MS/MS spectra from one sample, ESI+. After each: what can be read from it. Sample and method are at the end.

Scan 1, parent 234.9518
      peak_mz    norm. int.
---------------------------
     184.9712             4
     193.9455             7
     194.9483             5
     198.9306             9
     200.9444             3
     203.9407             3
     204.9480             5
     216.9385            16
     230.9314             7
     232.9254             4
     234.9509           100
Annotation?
Likely inorganic or metal-containing ion. Estimated probability 0.80. Elutes at 4 s.

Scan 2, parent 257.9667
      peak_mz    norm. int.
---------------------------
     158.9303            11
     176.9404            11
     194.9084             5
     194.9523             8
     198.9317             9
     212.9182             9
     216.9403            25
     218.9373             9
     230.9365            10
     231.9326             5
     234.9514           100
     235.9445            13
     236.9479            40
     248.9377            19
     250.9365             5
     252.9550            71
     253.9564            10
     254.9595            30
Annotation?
Likely inorganic or metal-containing ion. Estimated probability 0.80. Elutes at 5 s.

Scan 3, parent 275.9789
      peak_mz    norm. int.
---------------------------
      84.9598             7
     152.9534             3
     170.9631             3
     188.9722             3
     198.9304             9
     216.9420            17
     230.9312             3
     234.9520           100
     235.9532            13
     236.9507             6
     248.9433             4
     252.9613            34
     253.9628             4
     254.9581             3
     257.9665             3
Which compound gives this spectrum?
Likely inorganic or metal-containing ion. Estimated probability 0.80. Elutes at 11 s.

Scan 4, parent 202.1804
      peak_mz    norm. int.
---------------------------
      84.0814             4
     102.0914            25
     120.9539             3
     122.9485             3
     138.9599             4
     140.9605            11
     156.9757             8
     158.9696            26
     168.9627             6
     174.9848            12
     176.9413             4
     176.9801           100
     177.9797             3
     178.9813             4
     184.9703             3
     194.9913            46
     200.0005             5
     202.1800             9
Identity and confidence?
Best ion formula, uncertain: C11H24NO2+. Much of the strong signal is not assigned to this ion. Elutes at 24 s.

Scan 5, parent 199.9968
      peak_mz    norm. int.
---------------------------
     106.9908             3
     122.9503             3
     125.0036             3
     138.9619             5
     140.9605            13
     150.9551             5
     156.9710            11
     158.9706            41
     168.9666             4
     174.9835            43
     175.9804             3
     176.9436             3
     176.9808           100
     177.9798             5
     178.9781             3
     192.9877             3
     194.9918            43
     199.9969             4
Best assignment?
Likely inorganic or metal-containing ion. Estimated probability 0.80. Elutes at 34 s.

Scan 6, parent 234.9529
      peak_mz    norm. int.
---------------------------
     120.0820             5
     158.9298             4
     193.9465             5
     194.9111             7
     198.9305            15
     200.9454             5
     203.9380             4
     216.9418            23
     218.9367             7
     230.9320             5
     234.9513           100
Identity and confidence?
Likely inorganic or metal-containing ion. Estimated probability 0.80. Elutes at 37 s.

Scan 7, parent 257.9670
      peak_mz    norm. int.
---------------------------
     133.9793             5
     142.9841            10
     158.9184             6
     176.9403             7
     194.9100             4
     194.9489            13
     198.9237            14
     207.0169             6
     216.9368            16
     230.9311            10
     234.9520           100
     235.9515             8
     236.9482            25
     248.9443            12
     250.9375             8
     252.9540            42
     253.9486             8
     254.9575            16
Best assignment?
Likely inorganic or metal-containing ion. Estimated probability 0.80. Elutes at 39 s.

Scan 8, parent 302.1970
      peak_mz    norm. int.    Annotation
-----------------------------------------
      81.0704             7       C6H9+
      84.0812             7     C5H10N+
      95.0872             2
     101.0225             3
     102.0915           100    C5H12NO+
     103.0958             4
     123.1176            33      C9H15+
     124.1183             3
     128.1083            10
     202.1044             2
     212.9203             5
     230.9315             5
     248.9413             5
     263.9070             2
     266.9517             5
     269.9201             4
     302.1963            24 C15H28NO5+ (precursor)
Which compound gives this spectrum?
Ion C15H28NO5+, likely [M+H]+ of C15H27NO5; structure open. This scan alone may not settle the call. Estimated probability 0.72. Elutes at 40 s.

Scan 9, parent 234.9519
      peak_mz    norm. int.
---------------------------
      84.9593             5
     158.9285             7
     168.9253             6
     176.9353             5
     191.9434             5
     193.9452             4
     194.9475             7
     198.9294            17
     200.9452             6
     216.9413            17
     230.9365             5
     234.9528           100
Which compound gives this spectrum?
Likely inorganic or metal-containing ion. Estimated probability 0.80. Elutes at 42 s.

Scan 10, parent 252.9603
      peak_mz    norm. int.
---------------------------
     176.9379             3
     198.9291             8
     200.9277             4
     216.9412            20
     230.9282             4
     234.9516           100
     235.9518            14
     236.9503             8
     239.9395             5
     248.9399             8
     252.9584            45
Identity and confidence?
Likely inorganic or metal-containing ion. Estimated probability 0.80. Elutes at 44 s.

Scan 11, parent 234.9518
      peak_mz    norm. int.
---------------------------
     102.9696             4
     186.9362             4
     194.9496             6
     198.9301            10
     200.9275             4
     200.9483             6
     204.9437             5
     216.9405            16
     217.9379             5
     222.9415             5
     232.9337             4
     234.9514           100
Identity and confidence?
Likely inorganic or metal-containing ion. Estimated probability 0.80. Elutes at 49 s.

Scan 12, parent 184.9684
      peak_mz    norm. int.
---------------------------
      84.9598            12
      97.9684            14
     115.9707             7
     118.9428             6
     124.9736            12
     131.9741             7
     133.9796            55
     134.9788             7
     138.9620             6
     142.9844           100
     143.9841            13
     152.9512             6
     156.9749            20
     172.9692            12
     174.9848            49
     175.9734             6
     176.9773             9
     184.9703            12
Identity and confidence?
Likely inorganic or metal-containing ion. Estimated probability 0.80. Elutes at 62 s.

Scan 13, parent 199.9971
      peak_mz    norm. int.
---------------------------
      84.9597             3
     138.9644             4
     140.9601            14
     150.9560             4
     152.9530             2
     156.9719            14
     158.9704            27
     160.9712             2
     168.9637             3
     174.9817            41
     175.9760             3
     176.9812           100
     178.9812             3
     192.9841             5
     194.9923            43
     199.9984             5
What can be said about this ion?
Likely inorganic or metal-containing ion. Estimated probability 0.80. Elutes at 66 s.

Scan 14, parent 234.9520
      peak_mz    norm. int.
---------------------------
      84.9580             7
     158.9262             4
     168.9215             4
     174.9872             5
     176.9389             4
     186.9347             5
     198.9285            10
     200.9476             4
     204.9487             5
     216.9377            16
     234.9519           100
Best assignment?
Likely inorganic or metal-containing ion. Estimated probability 0.80. Elutes at 69 s.

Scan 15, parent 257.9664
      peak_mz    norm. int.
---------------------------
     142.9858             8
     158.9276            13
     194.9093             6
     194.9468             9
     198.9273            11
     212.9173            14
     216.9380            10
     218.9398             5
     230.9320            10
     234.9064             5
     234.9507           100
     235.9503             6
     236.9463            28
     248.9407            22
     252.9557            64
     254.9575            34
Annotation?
Likely inorganic or metal-containing ion. Estimated probability 0.80. Elutes at 71 s.

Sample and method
Organism: Mus musculus
Instrument: impact
Study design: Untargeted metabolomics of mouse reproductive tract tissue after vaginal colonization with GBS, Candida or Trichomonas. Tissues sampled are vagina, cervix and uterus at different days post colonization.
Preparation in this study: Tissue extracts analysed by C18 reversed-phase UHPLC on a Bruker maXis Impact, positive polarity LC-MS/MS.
Sample metadata: method: C18 RP-UHPLC positive maXis Impact; material: vagina; treatment: GBS colonization
Keywords: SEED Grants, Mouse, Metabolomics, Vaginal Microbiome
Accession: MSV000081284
